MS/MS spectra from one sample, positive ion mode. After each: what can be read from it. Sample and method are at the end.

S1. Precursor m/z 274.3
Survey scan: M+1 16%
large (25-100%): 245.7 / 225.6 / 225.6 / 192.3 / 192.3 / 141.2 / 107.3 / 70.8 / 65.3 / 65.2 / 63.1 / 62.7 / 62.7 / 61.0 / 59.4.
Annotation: Composition C16H36NO2+; not identified further. This scan alone may not settle the call. It comes off at 8.4 min. CE 30.

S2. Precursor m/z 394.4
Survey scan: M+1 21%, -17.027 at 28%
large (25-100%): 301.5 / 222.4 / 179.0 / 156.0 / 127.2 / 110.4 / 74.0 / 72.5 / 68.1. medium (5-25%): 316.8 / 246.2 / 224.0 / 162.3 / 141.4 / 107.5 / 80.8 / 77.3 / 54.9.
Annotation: Composition C21H48NO5+; not identified further. This scan alone may not settle the call. It comes off at 8.4 min. CE 30.

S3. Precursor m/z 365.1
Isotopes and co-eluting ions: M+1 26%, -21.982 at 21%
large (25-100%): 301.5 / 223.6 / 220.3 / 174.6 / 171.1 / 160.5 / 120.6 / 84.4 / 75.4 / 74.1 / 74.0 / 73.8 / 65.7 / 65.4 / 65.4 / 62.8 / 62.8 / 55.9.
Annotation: Ion formula probably C20H22NaO5+. Another ion of the same compound would help confirm this. It comes off at 8.4 min. CE 30.

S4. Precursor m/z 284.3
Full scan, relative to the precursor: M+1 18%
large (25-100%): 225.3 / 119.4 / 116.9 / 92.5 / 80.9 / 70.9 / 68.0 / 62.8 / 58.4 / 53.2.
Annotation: Ion formula probably C18H38NO+. Another ion of the same compound would help confirm this. It comes off at 8.4 min. CE 30.

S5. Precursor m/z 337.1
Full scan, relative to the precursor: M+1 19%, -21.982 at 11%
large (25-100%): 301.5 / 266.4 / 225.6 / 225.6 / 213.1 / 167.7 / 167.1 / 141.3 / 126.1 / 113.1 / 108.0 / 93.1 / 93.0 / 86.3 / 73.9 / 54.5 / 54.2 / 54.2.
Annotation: Composition C18H18NaO5+; not identified further. Another ion of the same compound would help confirm this. It comes off at 8.4 min. CE 30.

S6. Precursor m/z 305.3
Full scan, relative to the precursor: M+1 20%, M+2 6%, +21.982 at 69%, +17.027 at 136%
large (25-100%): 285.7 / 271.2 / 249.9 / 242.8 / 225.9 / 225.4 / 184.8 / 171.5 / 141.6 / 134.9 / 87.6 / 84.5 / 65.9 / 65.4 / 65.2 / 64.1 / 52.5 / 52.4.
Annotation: Composition C17H37O4+; not identified further. This scan alone may not settle the call. It comes off at 8.4 min. CE 30.

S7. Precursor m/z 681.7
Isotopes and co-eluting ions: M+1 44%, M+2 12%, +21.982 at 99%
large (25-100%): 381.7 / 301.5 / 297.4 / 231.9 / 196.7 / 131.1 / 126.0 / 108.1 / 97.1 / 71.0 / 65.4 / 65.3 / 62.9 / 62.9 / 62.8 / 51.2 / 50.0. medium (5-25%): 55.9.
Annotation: Composition C42H85N2O4+; not identified further. This scan alone may not settle the call. It comes off at 8.4 min. CE 30.

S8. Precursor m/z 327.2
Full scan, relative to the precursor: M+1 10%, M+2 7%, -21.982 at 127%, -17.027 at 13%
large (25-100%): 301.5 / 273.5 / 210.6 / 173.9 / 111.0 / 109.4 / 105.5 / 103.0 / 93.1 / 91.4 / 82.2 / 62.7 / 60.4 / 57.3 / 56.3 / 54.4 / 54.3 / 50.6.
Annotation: Composition C17H36NaO4+; not identified further. Another ion of the same compound would help confirm this. It comes off at 8.4 min. CE 30.

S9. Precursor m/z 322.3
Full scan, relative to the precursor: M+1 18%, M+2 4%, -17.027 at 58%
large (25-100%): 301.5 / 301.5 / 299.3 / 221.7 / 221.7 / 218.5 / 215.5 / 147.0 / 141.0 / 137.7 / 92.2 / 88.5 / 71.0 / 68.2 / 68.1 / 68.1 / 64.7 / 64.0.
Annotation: Ion formula probably C17H40NO4+. Another ion of the same compound would help confirm this. It comes off at 8.4 min. CE 30.

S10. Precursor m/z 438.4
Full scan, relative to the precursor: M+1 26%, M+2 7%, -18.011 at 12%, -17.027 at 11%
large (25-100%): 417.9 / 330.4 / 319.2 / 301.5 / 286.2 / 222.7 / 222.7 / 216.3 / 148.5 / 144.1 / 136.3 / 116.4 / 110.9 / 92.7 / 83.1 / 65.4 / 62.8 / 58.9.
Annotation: Composition C23H52NO6+; not identified further. This scan alone may not settle the call. It comes off at 8.4 min. CE 30.

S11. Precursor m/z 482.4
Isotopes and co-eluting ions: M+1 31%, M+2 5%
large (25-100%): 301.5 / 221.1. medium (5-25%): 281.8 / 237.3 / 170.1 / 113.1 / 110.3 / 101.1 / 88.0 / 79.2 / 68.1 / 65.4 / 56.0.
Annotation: Composition C25H56NO7+; not identified further. This scan alone may not settle the call. It comes off at 8.4 min. CE 30.

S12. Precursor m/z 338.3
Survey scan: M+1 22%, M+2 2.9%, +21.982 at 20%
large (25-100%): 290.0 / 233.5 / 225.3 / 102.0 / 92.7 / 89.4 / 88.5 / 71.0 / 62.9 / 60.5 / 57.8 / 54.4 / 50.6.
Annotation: Composition C22H44NO+; not identified further. This scan alone may not settle the call. It comes off at 8.4 min. CE 30.

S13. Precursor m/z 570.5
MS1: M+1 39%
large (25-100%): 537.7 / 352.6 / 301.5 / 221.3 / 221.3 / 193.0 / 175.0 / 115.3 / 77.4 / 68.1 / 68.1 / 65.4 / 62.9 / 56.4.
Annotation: Composition C29H64NO9+; not identified further. This scan alone may not settle the call. It comes off at 8.4 min. CE 30.

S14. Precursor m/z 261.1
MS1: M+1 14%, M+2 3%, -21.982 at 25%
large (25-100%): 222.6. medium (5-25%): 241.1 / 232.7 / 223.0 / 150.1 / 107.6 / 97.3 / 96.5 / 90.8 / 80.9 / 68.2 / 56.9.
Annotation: Composition C13H18NaO4+; not identified further. Another ion of the same compound would help confirm this. It comes off at 8.5 min. CE 30.

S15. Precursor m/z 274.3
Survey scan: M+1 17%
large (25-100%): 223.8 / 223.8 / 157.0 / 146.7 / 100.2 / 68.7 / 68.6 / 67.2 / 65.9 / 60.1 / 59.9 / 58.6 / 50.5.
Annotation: Composition C16H36NO2+; not identified further. This scan alone may not settle the call. It comes off at 8.5 min. CE 30.

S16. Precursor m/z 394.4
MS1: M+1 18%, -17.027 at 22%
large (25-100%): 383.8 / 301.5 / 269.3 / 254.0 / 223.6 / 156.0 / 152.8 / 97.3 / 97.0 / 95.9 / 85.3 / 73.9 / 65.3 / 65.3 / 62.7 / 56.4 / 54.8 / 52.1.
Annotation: Composition C21H48NO5+; not identified further. This scan alone may not settle the call. It comes off at 8.5 min. CE 30.

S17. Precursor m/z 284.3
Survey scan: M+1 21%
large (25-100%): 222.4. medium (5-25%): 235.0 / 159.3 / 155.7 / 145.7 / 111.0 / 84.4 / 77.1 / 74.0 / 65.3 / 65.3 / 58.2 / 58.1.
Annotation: Ion formula probably C18H38NO+. Another ion of the same compound would help confirm this. It comes off at 8.5 min. CE 30.

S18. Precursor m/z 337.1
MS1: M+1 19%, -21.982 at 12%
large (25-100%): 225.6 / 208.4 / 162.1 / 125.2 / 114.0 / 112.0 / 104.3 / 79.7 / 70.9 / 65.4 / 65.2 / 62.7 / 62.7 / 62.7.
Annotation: Composition C18H18NaO5+; not identified further. Another ion of the same compound would help confirm this. It comes off at 8.5 min. CE 30.

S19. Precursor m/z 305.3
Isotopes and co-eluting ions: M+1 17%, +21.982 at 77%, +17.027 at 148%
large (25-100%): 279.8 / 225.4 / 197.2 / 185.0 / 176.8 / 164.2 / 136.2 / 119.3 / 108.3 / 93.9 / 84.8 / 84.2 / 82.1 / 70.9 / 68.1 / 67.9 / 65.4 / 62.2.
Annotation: Composition C17H37O4+; not identified further. This scan alone may not settle the call. It comes off at 8.5 min. CE 30.

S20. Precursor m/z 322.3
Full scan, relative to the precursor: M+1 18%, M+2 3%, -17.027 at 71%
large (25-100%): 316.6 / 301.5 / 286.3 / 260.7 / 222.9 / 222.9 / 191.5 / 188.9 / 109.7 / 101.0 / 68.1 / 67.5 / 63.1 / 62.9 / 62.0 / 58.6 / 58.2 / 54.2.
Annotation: Ion formula probably C17H40NO4+. Another ion of the same compound would help confirm this. It comes off at 8.5 min. CE 30.

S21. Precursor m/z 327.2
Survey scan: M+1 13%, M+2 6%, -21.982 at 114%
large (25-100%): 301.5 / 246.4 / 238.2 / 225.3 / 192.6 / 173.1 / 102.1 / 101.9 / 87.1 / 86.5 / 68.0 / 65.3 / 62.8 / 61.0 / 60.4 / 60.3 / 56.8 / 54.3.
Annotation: Composition C17H36NaO4+; not identified further. Another ion of the same compound would help confirm this. It comes off at 8.5 min. CE 30.

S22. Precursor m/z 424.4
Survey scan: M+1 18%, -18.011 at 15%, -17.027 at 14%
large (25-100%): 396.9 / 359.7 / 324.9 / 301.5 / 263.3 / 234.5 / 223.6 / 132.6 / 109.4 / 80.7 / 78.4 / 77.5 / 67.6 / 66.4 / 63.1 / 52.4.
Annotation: Composition C22H50NO6+; not identified further. This scan alone may not settle the call. It comes off at 8.5 min. CE 30.

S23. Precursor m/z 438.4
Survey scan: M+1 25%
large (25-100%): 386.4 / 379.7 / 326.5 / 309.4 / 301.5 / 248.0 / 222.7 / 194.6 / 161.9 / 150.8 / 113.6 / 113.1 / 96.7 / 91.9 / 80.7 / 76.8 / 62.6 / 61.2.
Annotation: Composition C23H52NO6+; not identified further. This scan alone may not settle the call. It comes off at 8.5 min. CE 30.

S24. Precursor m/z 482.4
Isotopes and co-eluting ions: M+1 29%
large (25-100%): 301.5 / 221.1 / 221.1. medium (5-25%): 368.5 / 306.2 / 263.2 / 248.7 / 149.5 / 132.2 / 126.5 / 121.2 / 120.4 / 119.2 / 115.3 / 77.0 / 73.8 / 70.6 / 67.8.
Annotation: Composition C25H56NO7+; not identified further. This scan alone may not settle the call. It comes off at 8.5 min. CE 30.

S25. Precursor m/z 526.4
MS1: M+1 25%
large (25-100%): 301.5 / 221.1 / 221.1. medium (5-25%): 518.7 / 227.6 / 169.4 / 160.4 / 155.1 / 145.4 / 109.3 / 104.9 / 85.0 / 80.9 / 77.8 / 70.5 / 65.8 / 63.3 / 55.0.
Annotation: Composition C27H60NO8+; not identified further. This scan alone may not settle the call. It comes off at 8.5 min. CE 30.

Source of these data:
Instrument: Thermo Q Exactive HF-X Orbitrap
Run type: pooled QC
Method: reversed phase C30, polarity switching
Sample: sec fraction: QC Pool; sample source: Plasma VLDL Fraction; chromatography: Reversed phase; Thermo Accucore C30 (150 x 2.1 mm, 2.6 µm); material: Blood (plasma)
Dataset: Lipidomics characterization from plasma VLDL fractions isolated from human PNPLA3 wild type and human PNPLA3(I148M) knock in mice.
